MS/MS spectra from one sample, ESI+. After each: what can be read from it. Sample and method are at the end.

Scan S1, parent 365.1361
365.1372  100 precursor / 347.1260  54 C17H19N2O6+ loss of H2O / 120.0821  25 C8H10N+
347.1640  24 / 138.0560  22 C7H8NO2+ / 126.0562  21 C6H8NO2+
84.0458  20 C4H6NO+ / 319.1312  20 C16H19N2O5+ loss of CH2O2 / 348.1143  17
124.0770  17 C7H10NO+
Annotation: Ion formula probably C17H21N2O7+. (p = 0.88). Observed at 3.2 min.

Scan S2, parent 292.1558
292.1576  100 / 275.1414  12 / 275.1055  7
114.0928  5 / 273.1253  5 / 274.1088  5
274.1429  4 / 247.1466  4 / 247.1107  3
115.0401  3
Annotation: C16H22NO4+; most likely C16H21NO4 as [M+H]+. No structure assigned. Observed at 3.2 min.

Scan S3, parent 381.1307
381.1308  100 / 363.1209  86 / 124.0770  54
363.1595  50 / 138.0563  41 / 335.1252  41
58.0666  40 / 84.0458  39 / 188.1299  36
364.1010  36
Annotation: Neutral losses: H2O to 363.1209. By mass alone: 138.0563 C7H8NO2+, 124.0770 C7H10NO+. Observed at 3.1 min.

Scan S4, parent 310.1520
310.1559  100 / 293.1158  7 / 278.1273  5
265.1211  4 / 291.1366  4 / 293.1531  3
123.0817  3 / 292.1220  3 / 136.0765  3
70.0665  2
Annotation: Neutral losses: CH4O to 278.1273. By mass alone: 136.0765 C8H10NO+. Possible markers: 136.0765 (tyrosine immonium). Observed at 2.8 min.

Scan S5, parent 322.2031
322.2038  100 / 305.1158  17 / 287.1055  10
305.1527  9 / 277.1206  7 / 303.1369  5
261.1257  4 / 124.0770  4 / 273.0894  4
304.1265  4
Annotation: Ion formula probably C18H28NO4+. Observed at 3.2 min.

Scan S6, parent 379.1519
379.1549  100 precursor / 361.1437  35 C18H21N2O6+ loss of H2O / 362.1268  31 C18H20NO7+ loss of NH3
126.0562  20 C6H8NO2+ / 84.0458  17 C4H6NO+ / 361.1060  16
124.0770  16 C7H10NO+ / 70.0666  16 C4H8N+ / 138.0565  14 C7H8NO2+
111.0453  13 C6H7O2+
Annotation: Ion formula probably C18H23N2O7+. (p = 0.86). Observed at 3.1 min.

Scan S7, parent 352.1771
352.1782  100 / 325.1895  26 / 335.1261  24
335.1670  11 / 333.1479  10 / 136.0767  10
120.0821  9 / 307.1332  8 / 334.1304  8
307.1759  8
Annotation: Ion formula probably C18H26NO6+. The call may need more than this one scan. Observed at 3.2 min.

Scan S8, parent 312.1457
312.1483  100 precursor / 74.0252  28 C2H4NO2+ / 294.1374  28
295.1320  25 / 293.1527  23 / 294.1003  21
267.1371  19 / 101.0612  18 C5H9O2+ / 203.1073  17
266.1415  17 C14H20NO4+ loss of CH2O2
Annotation: C15H22NO6+; most likely C15H21NO6 as [M+H]+. No structure assigned. This scan alone may not settle the call. (p = 0.88). Observed at 3.1 min.

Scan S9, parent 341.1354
341.1385  100 precursor / 323.1258  80 C15H19N2O6+ loss of H2O / 324.1099  53 C15H18NO7+ loss of NH3
323.1647  42 / 324.1477  38 / 322.1332  34
234.1144  34 C13H16NO3+ loss of C2H5NO4 / 278.1047  33 C14H16NO5+ loss of CH5NO2 / 70.0666  33 C4H8N+
124.0771  30 C7H10NO+
Annotation: Ion formula probably C15H21N2O7+. (p = 0.81). Observed at 3.2 min.

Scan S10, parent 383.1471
383.1485  100 precursor / 365.1372  54 C17H21N2O7+ loss of H2O / 366.1185  30
70.0667  27 C4H8N+ / 347.1255  24 / 320.1164  22 C16H18NO6+ loss of CH5NO2
138.0562  20 C7H8NO2+ / 126.0563  19 C6H8NO2+ / 72.0823  18 C4H10N+
84.0459  18 C4H6NO+
Annotation: Ion formula probably C17H23N2O8+. (p = 0.81). Observed at 3.0 min.
Candidates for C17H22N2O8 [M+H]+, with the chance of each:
CC(=O)NC1C(Oc2ccc([N+](=O)[O-])cc2)OC2COC(C)(C)OC2C1O: 0.19
CC(=O)NC1C(Oc2cccc([N+](=O)[O-])c2)OC2COC(C)(C)OC2C1O: 0.10
other: 0.71

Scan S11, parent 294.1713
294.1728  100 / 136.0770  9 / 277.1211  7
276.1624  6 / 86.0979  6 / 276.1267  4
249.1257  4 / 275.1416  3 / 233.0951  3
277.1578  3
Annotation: Composition C16H24NO4+; not identified further. Observed at 3.3 min.

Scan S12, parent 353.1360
325.1896  100 / 353.1367  85 precursor / 335.1264  64 C16H19N2O6+ loss of H2O
335.1681  41 / 212.1052  35 / 336.1086  27
184.1100  26 / 167.0831  26 C8H11N2O2+ loss of C8H10O5 / 307.1776  25
307.1310  24 C15H19N2O5+ loss of CH2O2
Annotation: Ion formula probably C16H21N2O7+. This scan alone may not settle the call. (p = 0.80). Observed at 3.3 min.

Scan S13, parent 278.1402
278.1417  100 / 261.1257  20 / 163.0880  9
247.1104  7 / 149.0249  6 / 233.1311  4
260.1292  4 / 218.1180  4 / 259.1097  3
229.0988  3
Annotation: C15H20NO4+; most likely C15H19NO4 as [M+H]+. No structure assigned. Observed at 3.2 min.

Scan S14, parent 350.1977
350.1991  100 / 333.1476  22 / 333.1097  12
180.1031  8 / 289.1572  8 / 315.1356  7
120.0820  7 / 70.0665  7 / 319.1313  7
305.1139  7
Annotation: By mass alone: 120.0820 C8H10N+. Possible markers: 120.0820 (phenylalanine immonium). Observed at 3.2 min.

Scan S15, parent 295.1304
295.1320  100 precursor / 86.0978  59 C5H12N+ / 277.1209  37 C14H17N2O4+ loss of H2O
120.0822  22 C8H10N+ loss of C6H9NO5 / 249.1258  13 C13H17N2O3+ loss of CH2O2 / 278.1056  12 C14H16NO5+ loss of NH3
263.1054  11 C13H15N2O4+ loss of CH4O / 232.0988  11 C13H14NO3+ loss of CH5NO2 / 277.1575  10
166.0876  9 C9H12NO2+ loss of C5H7NO3
Annotation: C14H19N2O5+; most likely C14H18N2O5 as [M+H]+. No structure assigned. (p = 0.77). Observed at 3.1 min.

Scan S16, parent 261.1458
86.0979  100 C5H12N+ loss of C6H9NO5 / 132.1032  51 C6H14NO2+ loss of C5H7NO3 / 84.0458  38 C4H6NO+ loss of C7H15NO4
130.0511  16 C5H8NO3+ loss of C6H13NO2 / 198.1142  15 C10H16NO3+ loss of CH5NO2 / 95.0869  14 C7H11+ loss of C4H10N2O5
244.1187  11 / 102.0563  9 C4H8NO2+ loss of C7H13NO3 / 72.0822  9 C4H10N+ loss of C7H11NO5
162.0777  5 C6H12NO4+ loss of C5H9NO
Annotation: [M+H]+ of C11H20N2O5; a weak lead is 2-[[(4S)-4-amino-4-carboxybutanoyl]amino]hexanoic acid, CCCCC(NC(=O)CCC(N)C(=O)O)C(=O)O or something close to it. (p = 0.51). Observed at 2.9 min.
Candidates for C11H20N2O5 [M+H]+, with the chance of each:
gamma-Glutamylleucine, CC(C)CC(NC(=O)CCC(N)C(=O)O)C(=O)O: 0.30
gamma-Glu-Ile, CCC(C)C(NC(=O)CCC(N)C(=O)O)C(=O)O: 0.15
2-[[(4S)-4-amino-4-carboxybutanoyl]amino]hexanoic acid, CCCCC(NC(=O)CCC(N)C(=O)O)C(=O)O: 0.08
other: 0.47

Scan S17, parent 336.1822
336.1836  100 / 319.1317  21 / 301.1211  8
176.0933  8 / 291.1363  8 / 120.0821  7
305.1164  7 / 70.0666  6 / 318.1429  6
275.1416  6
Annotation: Ion formula probably C18H26NO5+. The call may need more than this one scan. Observed at 3.0 min.

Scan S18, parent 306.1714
306.1732  100 precursor / 289.1211  10 / 96.0822  10 C6H10N+
274.1466  8 C16H20NO3+ loss of CH4O / 84.0458  5 C4H6NO+ / 126.0563  5 C6H8NO2+ loss of C11H16O2
245.1324  5 / 288.1295  4 / 261.1260  4
263.1412  4
Annotation: Ion formula probably C17H24NO4+. The call may need more than this one scan. (p = 0.70). Observed at 3.0 min.

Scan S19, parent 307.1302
307.1333  100 precursor / 289.1216  25 C15H17N2O4+ loss of H2O / 245.1310  10 C14H17N2O2+ loss of CH2O3
263.1423  9 C14H19N2O3+ loss of CO2 / 289.1576  9 / 96.0823  8 C6H10N+
261.1258  8 C14H17N2O3+ loss of CH2O2 / 275.1063  8 / 84.0821  8 C5H10N+
290.1075  7
Annotation: C15H19N2O5+; most likely C15H18N2O5 as [M+H]+. No structure assigned. (p = 0.71). Observed at 2.9 min.

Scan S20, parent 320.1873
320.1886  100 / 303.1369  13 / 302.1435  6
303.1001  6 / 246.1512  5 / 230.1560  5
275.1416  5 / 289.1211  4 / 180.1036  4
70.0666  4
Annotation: No confident match or formula. Observed at 3.1 min.

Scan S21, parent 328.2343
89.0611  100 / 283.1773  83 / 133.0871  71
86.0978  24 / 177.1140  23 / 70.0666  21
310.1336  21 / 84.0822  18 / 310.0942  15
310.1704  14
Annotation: Neutral losses: C2H7N to 283.1773. Observed at 3.3 min.

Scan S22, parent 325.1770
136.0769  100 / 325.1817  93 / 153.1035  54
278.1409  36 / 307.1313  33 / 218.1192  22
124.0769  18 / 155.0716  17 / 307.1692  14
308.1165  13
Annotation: Candidate ion formulas, none certain: C16H25N2O5+ (score 0.87, explains 66%). Top candidate: [M+H]+ of C16H24N2O5. If C16H25N2O5+: fragment formulas: 278.1409 C15H20NO4+, 218.1192 C13H16NO2+, 155.0716 C8H11O3+, 153.1035 C8H13N2O+, 136.0769 C8H10NO+, 124.0769 C7H10NO+. Observed at 3.2 min.

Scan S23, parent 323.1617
323.1649  100 precursor / 305.1158  30 / 305.1527  20 C16H21N2O4+ loss of H2O
287.1056  18 / 306.1012  10 / 277.1209  9 C14H17N2O4+ loss of C2H6O
306.1389  8 / 70.0665  7 C4H8N+ / 86.0978  7 C5H12N+
124.0770  7 C7H10NO+ loss of C9H13NO4
Annotation: Ion formula probably C16H23N2O5+. The call may need more than this one scan. (p = 0.65). Observed at 3.2 min.

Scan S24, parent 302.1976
102.0927  100 C5H12NO+ / 302.2003  46 precursor / 123.1181  28 C9H15+ loss of C6H13NO5
86.0979  14 C5H12N+ / 81.0713  9 C6H9+ / 62.0615  7 C2H8NO+
84.0822  6 C5H10N+ / 70.0666  6 C4H8N+ / 128.1081  4 C7H14NO+ loss of C8H14O4
72.0823  3
Annotation: Tentatively CC1(C)CC(OC(=O)CCC(=O)O)CC(C)(C)N1CCO (C15H27NO5, [M+H]+). (p = 0.62). Observed at 2.9 min.
Candidates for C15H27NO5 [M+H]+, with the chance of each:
CC1(C)CC(OC(=O)CCC(=O)O)CC(C)(C)N1CCO: 0.62
CC1(C)CC(O)CC(C)(C)N1CCOC(=O)CCC(=O)O: 0.05
CCON1C(C)(C)CC(OC(=O)CCC(=O)O)CC1(C)C: 0.04
CC(O)N1C(C)(C)CC(OC(=O)CCC(=O)O)CC1(C)C: 0.03
other: 0.26

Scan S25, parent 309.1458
309.1479  100 precursor / 120.0821  39 C8H10N+ loss of C7H11NO5 / 291.1364  35 C15H19N2O4+ loss of H2O
291.1003  14 / 292.1213  14 C15H18NO5+ loss of NH3 / 273.1253  11 C15H17N2O3+ loss of 2 H2O
144.0666  10 C6H10NO3+ loss of C9H11NO2 / 277.1210  10 C14H17N2O4+ loss of CH4O / 247.1463  10 C14H19N2O2+ loss of CH2O3
161.0938  10 C6H13N2O3+ loss of C9H8O2
Annotation: C15H21N2O5+; most likely C15H20N2O5 as [M+H]+. No structure assigned. (p = 0.81). Observed at 3.3 min.

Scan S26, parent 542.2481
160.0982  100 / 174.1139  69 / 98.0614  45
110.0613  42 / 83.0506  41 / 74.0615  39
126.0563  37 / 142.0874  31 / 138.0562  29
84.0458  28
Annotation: By mass alone: 174.1139 C8H16NO3+, 160.0982 C7H14NO3+, 142.0874 C7H12NO2+, 138.0562 C7H8NO2+, 126.0563 C6H8NO2+, 110.0613 C6H8NO+, 98.0614 C5H8NO+. Candidate ion formulas, none certain: C22H40NO14+ (score 0.16, explains 68%). Observed at 2.8 min.

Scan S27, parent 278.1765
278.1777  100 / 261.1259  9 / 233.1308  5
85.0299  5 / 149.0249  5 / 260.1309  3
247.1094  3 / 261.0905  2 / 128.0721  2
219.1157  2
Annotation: By mass alone: 128.0721 C6H10NO2+. Observed at 3.0 min.

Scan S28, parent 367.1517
367.1540  100 precursor / 349.1427  39 C17H21N2O6+ loss of H2O / 174.1142  26 C8H16NO3+ loss of C9H7NO4
349.1041  22 / 350.1296  20 / 138.0562  15 C7H8NO2+
84.0458  14 C4H6NO+ / 331.1311  13 C17H19N2O5+ loss of 2 H2O / 124.0770  13 C7H10NO+
136.0769  12 C8H10NO+
Annotation: C17H23N2O7+; most likely C17H22N2O7 as [M+H]+. No structure assigned. (p = 0.83). Observed at 3.2 min.

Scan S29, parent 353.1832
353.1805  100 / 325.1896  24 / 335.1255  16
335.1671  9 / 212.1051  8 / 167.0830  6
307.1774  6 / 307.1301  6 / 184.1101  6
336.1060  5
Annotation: Neutral losses: CO to 325.1896. By mass alone: 167.0830 C8H11N2O2+. Observed at 3.3 min.

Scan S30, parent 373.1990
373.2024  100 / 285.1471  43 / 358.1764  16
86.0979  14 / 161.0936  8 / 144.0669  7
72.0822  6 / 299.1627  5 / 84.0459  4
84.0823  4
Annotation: By mass alone: 161.0936 C6H13N2O3+, 144.0669 C6H10NO3+. Observed at 3.0 min.

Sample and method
Listed for the study as a whole: Synechococcus, environmental samples
Acquired on: Q Exactive
Method: Pos mode, MS2
Data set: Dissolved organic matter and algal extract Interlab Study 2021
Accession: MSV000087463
